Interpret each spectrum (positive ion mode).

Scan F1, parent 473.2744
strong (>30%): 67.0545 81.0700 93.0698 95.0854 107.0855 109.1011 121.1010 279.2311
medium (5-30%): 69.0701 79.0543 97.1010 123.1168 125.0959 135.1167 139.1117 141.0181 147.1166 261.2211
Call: Best ion formula, uncertain: C24H41O9+. Retention 4.8 min.
Peak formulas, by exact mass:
  67.0545: C5H7+
  69.0701: C5H9+
  79.0543: C6H7+
  81.0700: C6H9+
  93.0698: C7H9+
  95.0854: C7H11+
  97.1010: C7H13+
  107.0855: C8H11+
  109.1011: C8H13+
  121.1010: C9H13+
  123.1168: C9H15+
  125.0959: C8H13O+
  135.1167: C10H15+
  139.1117: C9H15O+
  141.0181: C6H5O4+
  147.1166: C11H15+
  261.2211: C18H29O+
  279.2311: C18H31O2+

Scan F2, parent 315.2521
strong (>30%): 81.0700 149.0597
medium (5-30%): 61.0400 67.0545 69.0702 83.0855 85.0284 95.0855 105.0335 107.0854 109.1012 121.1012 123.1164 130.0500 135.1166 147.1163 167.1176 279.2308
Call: C18H35O4+; most likely C18H34O4 as [M+H]+. No structure assigned. Retention 4.8 min.
Peak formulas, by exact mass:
  67.0545: C5H7+
  69.0702: C5H9+
  81.0700: C6H9+
  83.0855: C6H11+
  85.0284: C4H5O2+
  95.0855: C7H11+
  105.0335: C7H5O+
  107.0854: C8H11+
  109.1012: C8H13+
  121.1012: C9H13+
  123.1164: C9H15+
  135.1166: C10H15+
  147.1163: C11H15+
  279.2308: C18H31O2+ (2 H2O lost)

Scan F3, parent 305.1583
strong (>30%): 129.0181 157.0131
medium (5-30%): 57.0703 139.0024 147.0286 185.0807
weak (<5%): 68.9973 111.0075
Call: Tentatively 5-butoxy-3-butoxycarbonyl-3-hydroxy-5-oxopentanoic acid, CCCCOC(=O)CC(O)(CC(=O)O)C(=O)OCCCC or a related isomer (C14H24O7, [M+H]+). Retention 4.8 min.
Possible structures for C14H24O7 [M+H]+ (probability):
  5-butoxy-3-butoxycarbonyl-3-hydroxy-5-oxopentanoic acid, CCCCOC(=O)CC(O)(CC(=O)O)C(=O)OCCCC 36%
  1,3-Dibutyl citrate, CCCCOC(=O)CC(O)(CC(=O)OCCCC)C(=O)O 22%
  CCCCOC(=O)CC(O)(CC(=O)OCC)C(=O)OCC 3%
  other 39%
Peak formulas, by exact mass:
  57.0703: C4H9+
  111.0075: C5H3O3+
  129.0181: C5H5O4+
  147.0286: C5H7O5+
  157.0131: C6H5O5+
  185.0807: C9H13O4+

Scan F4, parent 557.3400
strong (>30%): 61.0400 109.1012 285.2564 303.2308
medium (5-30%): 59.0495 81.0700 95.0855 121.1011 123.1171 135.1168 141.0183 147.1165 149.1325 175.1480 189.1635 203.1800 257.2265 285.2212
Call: Best ion formula, uncertain: C28H49N2O9+. This scan alone may not settle the call. Retention 4.8 min.
Peak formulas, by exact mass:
  59.0495: C3H7O+
  81.0700: C6H9+
  95.0855: C7H11+
  109.1012: C8H13+
  121.1011: C9H13+
  123.1171: C9H15+
  135.1168: C10H15+
  141.0183: C6H5O4+
  147.1165: C11H15+
  149.1325: C11H17+
  175.1480: C13H19+
  189.1635: C14H21+
  203.1800: C15H23+
  257.2265: C19H29+
  285.2212: C20H29O+
  285.2564: C21H33+
  303.2308: C20H31O2+

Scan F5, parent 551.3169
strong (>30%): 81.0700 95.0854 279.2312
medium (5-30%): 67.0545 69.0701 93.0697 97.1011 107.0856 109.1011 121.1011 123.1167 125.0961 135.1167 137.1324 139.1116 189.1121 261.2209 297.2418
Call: By mass alone: 137.1324 C10H17+, 135.1167 C10H15+, 125.0961 C8H13O+, 123.1167 C9H15+, 121.1011 C9H13+, 109.1011 C8H13+, 107.0856 C8H11+, 97.1011 C7H13+, 95.0854 C7H11+, 93.0697 C7H9+, 81.0700 C6H9+, 69.0701 C5H9+, 67.0545 C5H7+. Retention 4.8 min.

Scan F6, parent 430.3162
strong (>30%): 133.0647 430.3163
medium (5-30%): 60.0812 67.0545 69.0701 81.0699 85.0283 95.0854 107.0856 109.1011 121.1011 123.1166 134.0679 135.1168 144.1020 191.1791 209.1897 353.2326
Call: Tentatively the lipid CAR 16:1;O2 (C23H43NO6, [M+H]+). Retention 4.8 min.
Peak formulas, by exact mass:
  60.0812: C3H10N+
  67.0545: C5H7+
  69.0701: C5H9+
  81.0699: C6H9+
  85.0283: C4H5O2+
  95.0854: C7H11+
  107.0856: C8H11+
  109.1011: C8H13+
  121.1011: C9H13+
  123.1166: C9H15+
  133.0647: C9H9O+
  135.1168: C10H15+
  144.1020: C7H14NO2+
  191.1791: C14H23+
  209.1897: C14H25O+
  353.2326: C20H33O5+ (C3H11NO lost)
  430.3163: C23H44NO6+ precursor

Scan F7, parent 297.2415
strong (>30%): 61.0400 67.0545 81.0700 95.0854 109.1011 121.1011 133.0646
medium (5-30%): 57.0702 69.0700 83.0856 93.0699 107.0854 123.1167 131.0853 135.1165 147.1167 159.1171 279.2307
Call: Best ion formula, uncertain: C18H33O3+. Retention 4.8 min.
Peak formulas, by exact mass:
  57.0702: C4H9+
  67.0545: C5H7+
  69.0700: C5H9+
  81.0700: C6H9+
  83.0856: C6H11+
  93.0699: C7H9+
  95.0854: C7H11+
  107.0854: C8H11+
  109.1011: C8H13+
  121.1011: C9H13+
  123.1167: C9H15+
  131.0853: C10H11+
  133.0646: C9H9O+
  135.1165: C10H15+
  147.1167: C11H15+
  159.1171: C12H15+
  279.2307: C18H31O2+ (H2O lost)

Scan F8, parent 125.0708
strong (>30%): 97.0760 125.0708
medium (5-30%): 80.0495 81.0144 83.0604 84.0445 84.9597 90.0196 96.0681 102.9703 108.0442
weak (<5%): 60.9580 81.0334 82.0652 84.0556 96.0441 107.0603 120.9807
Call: C6H9N2O+; most likely C6H8N2O as [M+H]+. No structure assigned. Retention 4.8 min.
Peak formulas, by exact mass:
  80.0495: C5H6N+ (CH3NO lost)
  81.0334: C5H5O+ (CH4N2 lost)
  82.0652: C5H8N+ (HNCO lost)
  83.0604: C4H7N2+ (C2H2O lost)
  84.0445: C4H6NO+ (C2H3N lost)
  96.0441: C5H6NO+ (CH3N lost)
  97.0760: C5H9N2+ (CO lost)
  107.0603: C6H7N2+ (H2O lost)
  108.0442: C6H6NO+ (NH3 lost)
  125.0708: C6H9N2O+ precursor

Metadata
Sample origin: Homo sapiens
Mass spectrometer: Q Exactive
Preparation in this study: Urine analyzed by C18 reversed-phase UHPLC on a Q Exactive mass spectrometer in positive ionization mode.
Method: C18 RP-UHPLC positive mode, Q Exactive
Material: urine
Clinical group: healthy
Dataset: SEED Grants - - Urine
Keywords: GNPS, Urine, SEED Grants, Metabolomics
